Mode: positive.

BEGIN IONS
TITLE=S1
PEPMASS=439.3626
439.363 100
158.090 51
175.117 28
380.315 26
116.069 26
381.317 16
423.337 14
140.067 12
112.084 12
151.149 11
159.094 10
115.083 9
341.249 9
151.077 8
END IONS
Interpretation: Ion formula C24H47N4O3+; adduct and structure open. Eluted at 540 s.

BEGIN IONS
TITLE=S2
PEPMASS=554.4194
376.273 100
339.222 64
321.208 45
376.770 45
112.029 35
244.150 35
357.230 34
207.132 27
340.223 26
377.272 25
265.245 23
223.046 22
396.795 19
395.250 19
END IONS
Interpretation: Formula: undetermined. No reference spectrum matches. Eluted at 707 s.

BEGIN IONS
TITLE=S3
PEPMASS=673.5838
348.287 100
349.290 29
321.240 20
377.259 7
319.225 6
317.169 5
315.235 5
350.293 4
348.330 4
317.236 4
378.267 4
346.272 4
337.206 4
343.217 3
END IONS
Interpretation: Ion formula C40H78N2NaO4+; adduct and structure open. This scan alone may not settle the call. Eluted at 662 s.

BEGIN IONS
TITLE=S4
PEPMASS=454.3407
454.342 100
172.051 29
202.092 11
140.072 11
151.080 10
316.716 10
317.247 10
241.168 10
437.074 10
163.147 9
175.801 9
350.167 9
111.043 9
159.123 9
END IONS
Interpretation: Fragments with one fitting formula: 163.147 C12H19+, 159.123 C6H15N4O+. Formula: undetermined. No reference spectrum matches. Eluted at 761 s.

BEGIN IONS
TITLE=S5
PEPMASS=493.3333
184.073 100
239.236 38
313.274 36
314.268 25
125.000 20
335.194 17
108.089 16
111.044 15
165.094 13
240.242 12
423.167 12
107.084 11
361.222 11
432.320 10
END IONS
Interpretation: Formula: undetermined. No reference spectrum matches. Eluted at 539 s.

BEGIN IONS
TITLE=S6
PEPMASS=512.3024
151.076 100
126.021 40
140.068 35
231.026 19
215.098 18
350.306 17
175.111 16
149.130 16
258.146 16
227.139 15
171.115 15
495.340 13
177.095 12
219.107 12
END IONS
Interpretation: Best ion formula, uncertain: C27H46NO6S+. This scan alone may not settle the call. Eluted at 525 s.
Peaks:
126.021 C2H8NO3S+
151.076 C9H11O2+
171.115 C13H15+
175.111 C12H15O+
177.095 C8H17O2S+
219.107 C13H17NS+•
350.306 C22H40NO2+

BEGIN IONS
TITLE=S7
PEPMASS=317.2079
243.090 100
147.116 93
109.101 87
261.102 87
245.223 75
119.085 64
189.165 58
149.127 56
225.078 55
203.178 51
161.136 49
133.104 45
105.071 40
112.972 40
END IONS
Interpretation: Ion formula C18H30NaO3+; adduct and structure open. This ion alone may not settle the call. Much of the strong signal is not assigned to this ion. Eluted at 579 s.

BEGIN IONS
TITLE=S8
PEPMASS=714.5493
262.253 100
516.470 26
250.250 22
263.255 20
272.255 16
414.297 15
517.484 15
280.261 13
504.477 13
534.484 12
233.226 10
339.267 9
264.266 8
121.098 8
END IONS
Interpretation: C40H76NO9+; most likely C40H75NO9 as [M+H]+. No structure assigned. Likely class: Sphingolipids. Eluted at 816 s.
Peaks:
233.226 C17H29+
262.253 C18H32N+
280.261 C18H34NO+
339.267 C24H35O+
504.477 C33H62NO2+
534.484 C34H64NO3+

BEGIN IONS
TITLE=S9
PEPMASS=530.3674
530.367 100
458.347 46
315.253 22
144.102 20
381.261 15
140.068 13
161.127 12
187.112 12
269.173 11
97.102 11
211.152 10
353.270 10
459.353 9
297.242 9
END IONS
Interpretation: Fragments with one fitting formula: 97.102 C7H13+. Formula: undetermined. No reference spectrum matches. Eluted at 500 s.

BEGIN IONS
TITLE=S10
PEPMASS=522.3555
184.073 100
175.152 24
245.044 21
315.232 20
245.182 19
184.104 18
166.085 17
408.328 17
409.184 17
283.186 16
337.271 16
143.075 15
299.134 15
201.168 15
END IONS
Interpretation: Best ion formula, uncertain: C26H53NO7P+. Eluted at 523 s.

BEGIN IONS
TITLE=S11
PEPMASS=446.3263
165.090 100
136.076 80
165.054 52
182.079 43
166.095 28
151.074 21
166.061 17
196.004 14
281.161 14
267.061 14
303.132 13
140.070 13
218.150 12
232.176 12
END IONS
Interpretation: Ion formula C27H44NO4+; adduct and structure open. Eluted at 673 s.

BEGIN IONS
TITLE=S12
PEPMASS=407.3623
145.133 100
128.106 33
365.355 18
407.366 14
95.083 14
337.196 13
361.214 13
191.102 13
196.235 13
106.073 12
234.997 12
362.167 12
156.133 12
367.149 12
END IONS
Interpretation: Best ion formula, uncertain: C25H47N2O2+. Eluted at 632 s.

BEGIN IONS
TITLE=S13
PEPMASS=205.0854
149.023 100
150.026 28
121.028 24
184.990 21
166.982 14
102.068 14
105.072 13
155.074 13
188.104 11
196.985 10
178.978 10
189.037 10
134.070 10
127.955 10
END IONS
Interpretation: Ion formula C12H13O3+; adduct and structure open. Eluted at 594 s.

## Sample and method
Listed for the study as a whole: Homo sapiens, Rattus norvegicus
Mass spectrometer: maXis
Preparation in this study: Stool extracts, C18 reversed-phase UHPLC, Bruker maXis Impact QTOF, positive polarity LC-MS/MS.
Material: stool
Method: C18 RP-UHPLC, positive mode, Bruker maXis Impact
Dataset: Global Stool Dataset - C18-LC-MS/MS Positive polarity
